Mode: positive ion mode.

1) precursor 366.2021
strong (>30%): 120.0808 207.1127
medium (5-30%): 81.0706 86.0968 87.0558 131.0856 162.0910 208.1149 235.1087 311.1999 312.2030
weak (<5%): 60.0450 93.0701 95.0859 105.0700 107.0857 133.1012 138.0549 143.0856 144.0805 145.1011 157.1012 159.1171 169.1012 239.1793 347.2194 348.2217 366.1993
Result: C18H28N3O5+; most likely C18H27N3O5 as [M+H]+. No structure assigned. Class: Polypeptides. Estimated probability 0.95. Eluted at 177 s.
Candidates for C18H27N3O5 [M+H]+, with the chance of each: Ser-Phe-Leu, CC(C)CC(NC(=O)C(Cc1ccccc1)NC(=O)C(N)CO)C(=O)O: 0.20; Ser-Phe-Ile, CCC(C)C(NC(=O)C(Cc1ccccc1)NC(=O)C(N)CO)C(=O)O: 0.14; other: 0.66
Assigned peaks: 366.1993: precursor; 235.1087: C12H15N2O3+; 207.1127: C11H15N2O2+; 162.0910: C10H12NO+; 144.0805: C10H10N+; 143.0856: C11H11+; 131.0856: C10H11+; 120.0808: C8H10N+; 105.0700: C8H9+; 95.0859: C7H11+; 93.0701: C7H9+; 87.0558: C3H7N2O+; 86.0968: C5H12N+; 81.0706: C6H9+; 60.0450: C2H6NO+

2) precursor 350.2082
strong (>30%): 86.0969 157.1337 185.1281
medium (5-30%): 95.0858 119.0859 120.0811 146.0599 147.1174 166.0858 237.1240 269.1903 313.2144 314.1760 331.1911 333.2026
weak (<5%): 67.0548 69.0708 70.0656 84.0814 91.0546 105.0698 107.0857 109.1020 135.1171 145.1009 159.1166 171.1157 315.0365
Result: [M+H]+ of C18H27N3O4; probably Ile-Ala-Phe, CCC(C)C(N)C(=O)NC(C)C(=O)NC(Cc1ccccc1)C(=O)O or a near isomer. Estimated probability 0.70. Eluted at 172 s.
Candidates for C18H27N3O4 [M+H]+, with the chance of each: Ile-Ala-Phe, CCC(C)C(N)C(=O)NC(C)C(=O)NC(Cc1ccccc1)C(=O)O: 0.70; Leu-Ala-Phe, CC(C)CC(N)C(=O)NC(C)C(=O)NC(Cc1ccccc1)C(=O)O: 0.06; other: 0.24
Assigned peaks: 237.1240: C12H17N2O3+; 185.1281: C9H17N2O2+; 166.0858: C9H12NO2+; 159.1166: C12H15+; 157.1337: C8H17N2O+; 147.1174: C11H15+; 146.0599: C9H8NO+; 145.1009: C11H13+; 135.1171: C10H15+; 120.0811: C8H10N+; 119.0859: C9H11+; 107.0857: C8H11+; 105.0698: C8H9+; 95.0858: C7H11+; 86.0969: C5H12N+; 84.0814: C5H10N+

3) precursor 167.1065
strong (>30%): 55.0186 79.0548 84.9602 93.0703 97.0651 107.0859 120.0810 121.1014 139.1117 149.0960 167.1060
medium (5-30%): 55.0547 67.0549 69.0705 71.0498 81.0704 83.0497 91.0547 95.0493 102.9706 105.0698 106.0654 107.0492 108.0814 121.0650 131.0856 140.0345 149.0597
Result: Mass differences fit H2O to 149.0960, CO to 139.1117, CH2O2 to 121.1014, C2H4O2 to 107.0859. Ranked ion formulas (unconfirmed): C10H15O2+, score 0.95. Assuming C10H15O2+: peaks explained: 149.0960 C10H13O+, 139.1117 C9H15O+, 131.0856 C10H11+, 121.1014 C9H13+, 121.0650 C8H9O+, 107.0859 C8H11+, 107.0492 C7H7O+, 105.0698 C8H9+, 97.0651 C6H9O+, 95.0493 C6H7O+, 93.0703 C7H9+, 91.0547 C7H7+, 83.0497 C5H7O+, 81.0704 C6H9+, 79.0548 C6H7+, 71.0498 C4H7O+, 69.0705 C5H9+, 67.0549 C5H7+, 55.0547 C4H7+, 55.0186 C3H3O+. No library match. Eluted at 184 s.

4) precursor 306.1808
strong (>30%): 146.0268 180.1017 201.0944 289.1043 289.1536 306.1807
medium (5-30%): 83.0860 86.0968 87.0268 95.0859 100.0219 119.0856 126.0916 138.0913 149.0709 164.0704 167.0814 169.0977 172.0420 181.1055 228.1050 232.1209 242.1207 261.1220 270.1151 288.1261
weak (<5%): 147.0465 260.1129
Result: Tentative composition C16H24N3O3+. This scan alone may not settle the call. Eluted at 172 s.

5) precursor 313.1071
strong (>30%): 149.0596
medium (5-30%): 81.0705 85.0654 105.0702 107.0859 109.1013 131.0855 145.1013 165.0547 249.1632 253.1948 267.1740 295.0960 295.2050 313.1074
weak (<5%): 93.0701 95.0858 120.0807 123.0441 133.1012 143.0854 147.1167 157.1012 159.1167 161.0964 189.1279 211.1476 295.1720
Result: Tentative composition C18H17O5+. This scan alone may not settle the call. Estimated probability 0.88. Eluted at 179 s.
Assigned peaks: 313.1074: precursor; 295.0960: C18H15O4+ loss of H2O; 165.0547: C9H9O3+; 149.0596: C9H9O2+; 145.1013: C11H13+; 143.0854: C11H11+; 133.1012: C10H13+; 131.0855: C10H11+; 123.0441: C7H7O2+; 107.0859: C8H11+; 105.0702: C8H9+; 85.0654: C5H9O+; 81.0705: C6H9+

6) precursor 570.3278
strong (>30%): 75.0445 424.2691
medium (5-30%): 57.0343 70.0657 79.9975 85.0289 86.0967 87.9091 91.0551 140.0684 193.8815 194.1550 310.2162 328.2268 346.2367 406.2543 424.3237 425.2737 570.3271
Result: C29H48NO10+; most likely C29H47NO10 as [M+H]+. No structure assigned. Estimated probability 0.88. Eluted at 171 s.
Assigned peaks: 570.3271: precursor; 424.2691: C23H38NO6+; 328.2268: C21H30NO2+; 310.2162: C21H28NO+; 194.1550: C12H20NO+; 91.0551: C7H7+; 86.0967: C5H12N+; 85.0289: C4H5O2+; 75.0445: C3H7O2+; 70.0657: C4H8N+; 57.0343: C3H5O+

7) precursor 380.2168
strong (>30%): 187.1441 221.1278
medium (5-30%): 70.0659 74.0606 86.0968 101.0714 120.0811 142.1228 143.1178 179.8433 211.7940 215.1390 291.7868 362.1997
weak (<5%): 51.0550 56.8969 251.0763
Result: C19H30N3O5+; most likely C19H29N3O5 as [M+H]+. No structure assigned. Estimated probability 0.96. Eluted at 178 s.
Candidates for C19H29N3O5 [M+H]+, with the chance of each: Thr-Phe-Ile, CCC(C)C(NC(=O)C(Cc1ccccc1)NC(=O)C(N)C(C)O)C(=O)O: 0.16; Thr-Phe-Leu, CC(C)CC(NC(=O)C(Cc1ccccc1)NC(=O)C(N)C(C)O)C(=O)O: 0.05; other: 0.79
Assigned peaks: 221.1278: C12H17N2O2+; 215.1390: C10H19N2O3+; 187.1441: C9H19N2O2+; 143.1178: C7H15N2O+; 142.1228: C8H16NO+; 120.0811: C8H10N+; 101.0714: C4H9N2O+; 86.0968: C5H12N+; 74.0606: C3H8NO+; 70.0659: C4H8N+

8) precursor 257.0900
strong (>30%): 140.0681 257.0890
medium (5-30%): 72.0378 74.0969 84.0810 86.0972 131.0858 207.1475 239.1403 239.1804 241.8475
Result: Tentative composition C12H14N2NaO3+. This ion alone may not settle the call. Eluted at 173 s.

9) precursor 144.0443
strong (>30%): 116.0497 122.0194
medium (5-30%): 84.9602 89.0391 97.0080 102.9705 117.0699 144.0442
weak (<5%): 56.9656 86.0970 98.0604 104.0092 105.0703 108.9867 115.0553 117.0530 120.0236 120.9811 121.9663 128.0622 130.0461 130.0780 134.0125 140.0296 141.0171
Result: The ion is C9H6NO+. Some main peaks are unassigned, so the spectrum may be mixed. Eluted at 183 s.

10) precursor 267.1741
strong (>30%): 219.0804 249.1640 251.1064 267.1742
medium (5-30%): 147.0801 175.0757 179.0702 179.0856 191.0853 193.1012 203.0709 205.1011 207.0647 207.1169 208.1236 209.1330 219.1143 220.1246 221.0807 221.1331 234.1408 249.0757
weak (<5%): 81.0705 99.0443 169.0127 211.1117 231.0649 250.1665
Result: The ion is C19H23O+. This scan alone may not settle the call. Eluted at 176 s.

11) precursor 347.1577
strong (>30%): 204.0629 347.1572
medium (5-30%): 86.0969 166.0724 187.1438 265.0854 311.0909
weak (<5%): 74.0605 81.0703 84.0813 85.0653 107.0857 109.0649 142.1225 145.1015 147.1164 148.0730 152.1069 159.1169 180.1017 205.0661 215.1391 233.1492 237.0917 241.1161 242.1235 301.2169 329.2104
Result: Fragments with one fitting formula: 166.0724 C6H8N5O+, 142.1225 C8H16NO+, 107.0857 C8H11+, 86.0969 C5H12N+, 85.0653 C5H9O+, 81.0703 C6H9+, 74.0605 C3H8NO+. Often a marker: 86.0969 (leucine or isoleucine immonium); isomers are possible. No formula scored well. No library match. Eluted at 169 s.

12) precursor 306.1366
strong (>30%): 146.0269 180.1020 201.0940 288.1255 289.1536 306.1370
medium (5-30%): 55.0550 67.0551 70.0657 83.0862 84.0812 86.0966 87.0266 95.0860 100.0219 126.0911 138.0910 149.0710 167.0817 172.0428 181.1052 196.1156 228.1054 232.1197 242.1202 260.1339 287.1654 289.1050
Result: C13H24NO5S+; most likely C13H23NO5S as [M+H]+. No structure assigned. Estimated probability 0.73. Eluted at 172 s.
Assigned peaks: 306.1370: precursor; 228.1054: C11H18NO2S+ loss of C2H6O3; 201.0940: C10H17O2S+; 196.1156: C11H18NS+; 180.1020: C10H14NO2+; 172.0428: C7H10NO2S+; 146.0269: C5H8NO2S+; 138.0910: C8H12NO+; 126.0911: C7H12NO+; 100.0219: C4H6NS+; 95.0860: C7H11+; 87.0266: C4H7S+; 86.0966: C5H12N+; 84.0812: C5H10N+; 83.0862: C6H11+; 70.0657: C4H8N+; 67.0551: C5H7+; 55.0550: C4H7+

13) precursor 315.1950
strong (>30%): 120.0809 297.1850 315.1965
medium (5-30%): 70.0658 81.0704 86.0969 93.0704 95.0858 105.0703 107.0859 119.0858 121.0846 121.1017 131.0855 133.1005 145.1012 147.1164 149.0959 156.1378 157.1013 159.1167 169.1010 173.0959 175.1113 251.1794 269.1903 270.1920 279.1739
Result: Mass differences fit H2O to 297.1850, 2 H2O to 279.1739, CH2O2 to 269.1903, CH2O2 + H2O to 251.1794. Fragments with one fitting formula: 169.1010 C13H13+, 159.1167 C12H15+, 157.1013 C12H13+, 149.0959 C10H13O+, 145.1012 C11H13+, 131.0855 C10H11+, 121.1017 C9H13+, 120.0809 C8H10N+, 119.0858 C9H11+, 107.0859 C8H11+, 105.0703 C8H9+, 95.0858 C7H11+, 93.0704 C7H9+, 86.0969 C5H12N+, 81.0704 C6H9+, 70.0658 C4H8N+. Often a marker: 120.0809 (phenylalanine immonium), 86.0969 (leucine or isoleucine immonium), 70.0658 (proline immonium); isomers are possible. No formula scored well. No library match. Eluted at 172 s.

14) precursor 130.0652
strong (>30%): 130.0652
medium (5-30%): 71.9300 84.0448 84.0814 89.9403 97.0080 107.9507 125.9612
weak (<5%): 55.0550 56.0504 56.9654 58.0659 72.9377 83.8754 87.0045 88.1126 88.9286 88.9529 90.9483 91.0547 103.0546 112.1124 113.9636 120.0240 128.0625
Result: Tentative composition C9H8N+. Possibly formed in the source. Eluted at 170 s.

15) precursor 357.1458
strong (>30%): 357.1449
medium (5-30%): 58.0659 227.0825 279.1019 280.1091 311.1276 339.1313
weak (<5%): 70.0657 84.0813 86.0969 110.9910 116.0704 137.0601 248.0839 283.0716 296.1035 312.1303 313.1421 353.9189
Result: Tentative composition C19H21N2O5+. This scan alone may not settle the call. Estimated probability 0.62. Eluted at 177 s.
Assigned peaks: 357.1449: precursor; 283.0716: C15H11N2O4+ loss of C4H10O; 280.1091: C18H16O3+•; 279.1019: C18H15O3+ loss of CH6N2O2; 248.0839: C17H12O2+•; 227.0825: C13H11N2O2+; 137.0601: C8H9O2+; 116.0704: C5H10NO2+; 86.0969: C5H12N+; 84.0813: C5H10N+; 70.0657: C4H8N+; 58.0659: C3H8N+

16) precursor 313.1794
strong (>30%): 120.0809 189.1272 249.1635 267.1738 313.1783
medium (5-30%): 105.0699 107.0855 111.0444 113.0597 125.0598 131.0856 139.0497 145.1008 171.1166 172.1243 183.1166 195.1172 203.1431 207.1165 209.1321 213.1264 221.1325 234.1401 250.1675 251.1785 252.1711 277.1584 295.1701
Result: Mass differences fit H2O to 295.1701, 2 H2O to 277.1584, CH2O2 to 267.1738, CH2O2 + H2O to 249.1635. Fragments with one fitting formula: 171.1166 C13H15+, 145.1008 C11H13+, 131.0856 C10H11+, 125.0598 C7H9O2+, 120.0809 C8H10N+, 113.0597 C6H9O2+, 111.0444 C6H7O2+, 107.0855 C8H11+, 105.0699 C8H9+. Often a marker: 120.0809 (phenylalanine immonium); isomers are possible. No formula scored well. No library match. Eluted at 175 s.

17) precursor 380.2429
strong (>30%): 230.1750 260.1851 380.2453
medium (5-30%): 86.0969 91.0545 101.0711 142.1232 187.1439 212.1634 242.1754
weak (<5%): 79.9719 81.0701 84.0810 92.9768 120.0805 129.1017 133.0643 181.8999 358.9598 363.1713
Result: Tentative composition C21H34NO5+. This ion alone may not settle the call. Estimated probability 0.73. Eluted at 170 s.
Assigned peaks: 380.2453: precursor; 260.1851: C13H26NO4+; 242.1754: C13H24NO3+; 230.1750: C12H24NO3+; 133.0643: C9H9O+; 91.0545: C7H7+; 81.0701: C6H9+

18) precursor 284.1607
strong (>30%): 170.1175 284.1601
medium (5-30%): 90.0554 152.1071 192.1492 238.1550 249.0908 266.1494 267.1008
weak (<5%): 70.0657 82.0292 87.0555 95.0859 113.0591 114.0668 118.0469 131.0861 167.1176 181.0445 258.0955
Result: Mass differences fit CH2O2 to 238.1550. Ranked ion formulas (unconfirmed): C13H22N3O4+, score 0.84. Top candidate: [M+H]+ of C13H21N3O4. Assuming C13H22N3O4+: peaks explained: 266.1494 C13H20N3O3+, 238.1550 C12H20N3O2+, 192.1492 C11H18N3+, 170.1175 C9H16NO2+, 167.1176 C9H15N2O+, 152.1071 C9H14NO+, 131.0861 C10H11+, 114.0668 C4H8N3O+, 113.0591 C6H9O2+, 95.0859 C7H11+, 90.0554 C3H8NO2+, 87.0555 C3H7N2O+, 82.0292 C4H4NO+, 70.0657 C4H8N+. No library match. Eluted at 170 s.

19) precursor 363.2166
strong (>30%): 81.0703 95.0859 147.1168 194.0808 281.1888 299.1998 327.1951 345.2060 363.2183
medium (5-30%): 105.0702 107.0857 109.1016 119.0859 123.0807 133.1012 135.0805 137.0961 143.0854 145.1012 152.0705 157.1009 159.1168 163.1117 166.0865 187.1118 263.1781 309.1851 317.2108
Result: Mass differences fit H2O to 345.2060, 2 H2O to 327.1951, CH2O2 to 317.2108, 3 H2O to 309.1851. Fragments with one fitting formula: 163.1117 C11H15O+, 159.1168 C12H15+, 157.1009 C12H13+, 152.0705 C8H10NO2+, 147.1168 C11H15+, 145.1012 C11H13+, 143.0854 C11H11+, 137.0961 C9H13O+, 135.0805 C9H11O+, 133.1012 C10H13+, 123.0807 C8H11O+, 119.0859 C9H11+, 109.1016 C8H13+, 107.0857 C8H11+, 105.0702 C8H9+, 95.0859 C7H11+, 81.0703 C6H9+. No formula scored well. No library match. Eluted at 175 s.

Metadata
Organism or sample type: Rattus norvegicus
Acquired on: Q Exactive
Preparation in this study: Feces extracted in 50% methanol with bead homogenization, lyophilized, resuspended in 50% MeOH with sulfadimethoxine. Plasma extracted in 80% methanol. Vanquish UHPLC, Kinetex C18 column, Q Exactive, positive mode.
Treatment: control diet
Strain: Sprague Dawley
Time: time point 2
Method: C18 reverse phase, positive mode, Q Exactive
Extract: methanol-water methanol-water (1:1)
Material: feces
Latitude and longitude as deposited: 42.06 N, 87.67 W
Dataset: ONR Primary - Stool and Plasma
